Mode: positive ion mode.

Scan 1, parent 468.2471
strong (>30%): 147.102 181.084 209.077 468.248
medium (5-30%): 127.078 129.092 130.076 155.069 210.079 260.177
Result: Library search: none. No formula scored well. Fragments with one fitting formula: 147.102 C7H15O3+, 129.092 C7H13O2+. Retention 102 s.

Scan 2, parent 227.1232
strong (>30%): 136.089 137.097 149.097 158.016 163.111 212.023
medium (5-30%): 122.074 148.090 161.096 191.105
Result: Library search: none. No formula scored well. Fragments with one fitting formula: 149.097 C10H13O+. Retention 103 s.

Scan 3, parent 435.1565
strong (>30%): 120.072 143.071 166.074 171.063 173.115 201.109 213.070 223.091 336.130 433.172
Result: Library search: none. No formula scored well. Fragments with one fitting formula: 143.071 C7H11O3+. Retention 104 s.

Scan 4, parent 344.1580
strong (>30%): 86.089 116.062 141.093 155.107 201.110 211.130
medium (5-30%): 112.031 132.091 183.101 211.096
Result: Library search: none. No formula scored well. Fragments with one fitting formula: 155.107 C9H15O2+. Retention 107 s.

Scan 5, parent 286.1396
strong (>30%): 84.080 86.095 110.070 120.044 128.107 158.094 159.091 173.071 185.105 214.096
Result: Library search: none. Tentative formulas, best first: C12H20N3O5+, score 0.19. Fragments with one fitting formula: 86.095 C5H12N+, 84.080 C5H10N+. Often a marker: 86.095 (leucine or isoleucine immonium), 84.080 (lysine or pipecolate immonium); isomers are possible. Retention 109 s.

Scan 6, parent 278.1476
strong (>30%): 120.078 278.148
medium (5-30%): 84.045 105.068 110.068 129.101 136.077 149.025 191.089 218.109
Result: Ion formula probably C12H21N3NaO3+. Retention 110 s.

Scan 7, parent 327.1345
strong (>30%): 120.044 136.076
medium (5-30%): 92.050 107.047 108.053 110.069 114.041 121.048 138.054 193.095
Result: Ion C18H19N2O4+, likely [M+H]+ of C18H18N2O4; structure open. Retention 112 s.
Peak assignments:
  m/z 138.054 C7H8NO2+
  m/z 136.076 C8H10NO+
  m/z 120.044 C7H6NO+
  m/z 92.050 C6H6N+

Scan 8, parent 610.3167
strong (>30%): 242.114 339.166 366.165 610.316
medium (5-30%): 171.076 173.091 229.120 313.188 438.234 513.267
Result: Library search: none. No formula scored well. Fragments with one fitting formula: 173.091 C7H13N2O3+. Retention 114 s.

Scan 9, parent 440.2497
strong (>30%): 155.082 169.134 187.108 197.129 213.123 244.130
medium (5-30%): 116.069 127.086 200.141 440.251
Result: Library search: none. No formula scored well. Fragments with one fitting formula: 169.134 C9H17N2O+. Retention 118 s.

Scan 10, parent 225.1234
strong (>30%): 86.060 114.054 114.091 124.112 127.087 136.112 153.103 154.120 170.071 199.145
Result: Ion C11H17N2O3+, likely [M+H]+ of C11H16N2O3; structure open. Retention 118 s.

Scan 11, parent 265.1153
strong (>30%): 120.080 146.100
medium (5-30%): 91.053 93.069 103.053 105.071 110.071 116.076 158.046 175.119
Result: Ion formula probably C11H18N2NaO4+. Another ion of the same compound would help confirm this. Retention 120 s.

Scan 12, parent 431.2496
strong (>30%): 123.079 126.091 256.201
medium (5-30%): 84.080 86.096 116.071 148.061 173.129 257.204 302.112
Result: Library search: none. No formula scored well. Fragments with one fitting formula: 126.091 C7H12NO+, 116.071 C5H10NO2+, 86.096 C5H12N+, 84.080 C5H10N+. Often a marker: 84.080 (lysine or pipecolate immonium); isomers are possible. Retention 123 s.

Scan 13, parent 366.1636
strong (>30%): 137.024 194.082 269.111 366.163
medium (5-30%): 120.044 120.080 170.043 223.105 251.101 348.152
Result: Ion formula probably C15H25N3NaO6+. Retention 124 s.
Peak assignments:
  m/z 366.163 C15H25N3NaO6+ precursor
  m/z 348.152 C15H23N3NaO5+ (loss of H2O)
  m/z 269.111 C10H18N2NaO5+ (loss of C5H7NO)
  m/z 251.101 C10H16N2NaO4+
  m/z 223.105 C9H16N2NaO3+
  m/z 194.082 C10H12NO3+
  m/z 170.043 C5H9NNaO4+
  m/z 137.024 C7H5O3+
  m/z 120.080 C8H10N+
  m/z 120.044 C7H6NO+

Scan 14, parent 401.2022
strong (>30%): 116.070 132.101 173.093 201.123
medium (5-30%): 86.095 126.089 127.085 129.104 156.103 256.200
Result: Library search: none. No formula scored well. Fragments with one fitting formula: 116.070 C5H10NO2+. Retention 125 s.

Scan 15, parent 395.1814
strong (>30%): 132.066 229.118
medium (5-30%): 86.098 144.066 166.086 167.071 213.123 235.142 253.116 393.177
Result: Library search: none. Tentative formulas, best first: C19H27N2O7+, score 0.14. Fragments with one fitting formula: 132.066 C5H10NO3+. Retention 126 s.

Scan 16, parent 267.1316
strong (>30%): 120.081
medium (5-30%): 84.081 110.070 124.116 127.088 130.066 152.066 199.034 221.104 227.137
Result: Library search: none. No formula scored well. Fragments with one fitting formula: 84.081 C5H10N+. Often a marker: 84.081 (lysine or pipecolate immonium); isomers are possible. Retention 126 s.

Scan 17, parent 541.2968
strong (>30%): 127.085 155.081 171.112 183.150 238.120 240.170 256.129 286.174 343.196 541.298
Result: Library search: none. No formula scored well. Retention 127 s.

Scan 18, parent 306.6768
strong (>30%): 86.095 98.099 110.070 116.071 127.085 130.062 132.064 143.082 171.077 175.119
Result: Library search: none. No formula scored well. Retention 128 s.

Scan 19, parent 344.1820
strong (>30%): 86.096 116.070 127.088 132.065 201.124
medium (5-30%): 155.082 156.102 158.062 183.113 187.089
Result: Ion C15H26N3O6+, likely [M+H]+ of C15H25N3O6; structure open. Retention 129 s.
Candidates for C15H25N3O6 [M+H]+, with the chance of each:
  Asp-Ile-Pro, CCC(C)C(NC(=O)C(N)CC(=O)O)C(=O)N1CCCC1C(=O)O, p=0.15
  Asp-Leu-Pro, CC(C)CC(NC(=O)C(N)CC(=O)O)C(=O)N1CCCC1C(=O)O, p=0.08
  Ile-Asp-Pro, CCC(C)C(N)C(=O)NC(CC(=O)O)C(=O)N1CCCC1C(=O)O, p=0.07
  Leu-Asp-Pro, CC(C)CC(N)C(=O)NC(CC(=O)O)C(=O)N1CCCC1C(=O)O, p=0.06
  Glu-Val-Pro, CC(C)C(NC(=O)C(N)CCC(=O)O)C(=O)N1CCCC1C(=O)O, p=0.06
  not listed, p=0.58
Peak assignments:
  m/z 201.124 C9H17N2O3+
  m/z 183.113 C9H15N2O2+
  m/z 156.102 C8H14NO2+
  m/z 155.082 C7H11N2O2+
  m/z 132.065 C5H10NO3+
  m/z 116.070 C5H10NO2+
  m/z 86.096 C5H12N+

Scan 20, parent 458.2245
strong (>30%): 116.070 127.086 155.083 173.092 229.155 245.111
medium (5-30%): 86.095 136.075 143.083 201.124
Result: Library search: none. No formula scored well. Fragments with one fitting formula: 173.092 C7H13N2O3+, 116.070 C5H10NO2+, 86.095 C5H12N+. Often a marker: 86.095 (leucine or isoleucine immonium); isomers are possible. Retention 130 s.

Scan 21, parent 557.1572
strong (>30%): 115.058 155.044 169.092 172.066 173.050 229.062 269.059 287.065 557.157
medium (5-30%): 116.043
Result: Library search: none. No formula scored well. Fragments with one fitting formula: 155.044 C6H7N2O3+. Retention 144 s.

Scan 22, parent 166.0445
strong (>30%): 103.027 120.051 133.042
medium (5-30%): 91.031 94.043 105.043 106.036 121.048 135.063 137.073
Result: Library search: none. No formula scored well. Retention 145 s.

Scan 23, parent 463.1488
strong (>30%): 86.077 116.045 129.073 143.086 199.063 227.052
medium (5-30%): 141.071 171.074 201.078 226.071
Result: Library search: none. No formula scored well. Fragments with one fitting formula: 143.086 C11H11+. Retention 147 s.

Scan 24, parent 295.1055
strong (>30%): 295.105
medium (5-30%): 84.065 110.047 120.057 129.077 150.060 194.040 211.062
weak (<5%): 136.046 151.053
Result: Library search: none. No formula scored well. Retention 148 s.

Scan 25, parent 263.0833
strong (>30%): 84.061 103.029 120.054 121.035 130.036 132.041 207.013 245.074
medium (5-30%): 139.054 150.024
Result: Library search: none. No formula scored well. Retention 172 s.

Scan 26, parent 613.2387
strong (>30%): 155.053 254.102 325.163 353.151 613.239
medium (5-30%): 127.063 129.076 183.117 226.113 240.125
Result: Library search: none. No formula scored well. Retention 182 s.

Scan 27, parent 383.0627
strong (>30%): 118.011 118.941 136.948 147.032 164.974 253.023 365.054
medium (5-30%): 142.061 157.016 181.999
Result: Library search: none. No formula scored well. Retention 186 s.

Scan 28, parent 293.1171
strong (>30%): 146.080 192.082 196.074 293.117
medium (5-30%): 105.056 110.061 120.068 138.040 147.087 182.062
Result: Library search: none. No formula scored well. Fragments with one fitting formula: 146.080 C6H12NO3+, 110.061 C6H8NO+. Retention 195 s.

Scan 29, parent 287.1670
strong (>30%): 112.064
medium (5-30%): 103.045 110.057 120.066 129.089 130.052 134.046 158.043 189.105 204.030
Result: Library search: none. No formula scored well. Retention 196 s.

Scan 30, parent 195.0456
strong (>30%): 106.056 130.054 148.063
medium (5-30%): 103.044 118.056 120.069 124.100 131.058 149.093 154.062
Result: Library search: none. No formula scored well. Retention 198 s.

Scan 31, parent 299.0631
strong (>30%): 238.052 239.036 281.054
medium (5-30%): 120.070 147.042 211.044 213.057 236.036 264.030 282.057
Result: Ion formula probably C13H10F3N2O3+. Retention 199 s.

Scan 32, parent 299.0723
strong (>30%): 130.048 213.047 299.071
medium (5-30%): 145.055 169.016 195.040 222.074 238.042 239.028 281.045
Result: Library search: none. No formula scored well. Retention 202 s.

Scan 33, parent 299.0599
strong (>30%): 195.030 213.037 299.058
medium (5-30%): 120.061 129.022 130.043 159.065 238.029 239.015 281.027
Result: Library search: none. No formula scored well. Retention 203 s.

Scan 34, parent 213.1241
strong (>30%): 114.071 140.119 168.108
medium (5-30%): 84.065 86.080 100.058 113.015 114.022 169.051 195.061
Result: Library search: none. No formula scored well. Retention 203 s.

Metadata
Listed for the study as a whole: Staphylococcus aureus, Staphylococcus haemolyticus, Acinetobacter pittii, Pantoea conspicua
Acquired on: maXis
Extract: 50% methanol
Material: bacterial isolate extract
Method: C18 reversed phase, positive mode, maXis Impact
Study: Metabolome vs Metagenome Project
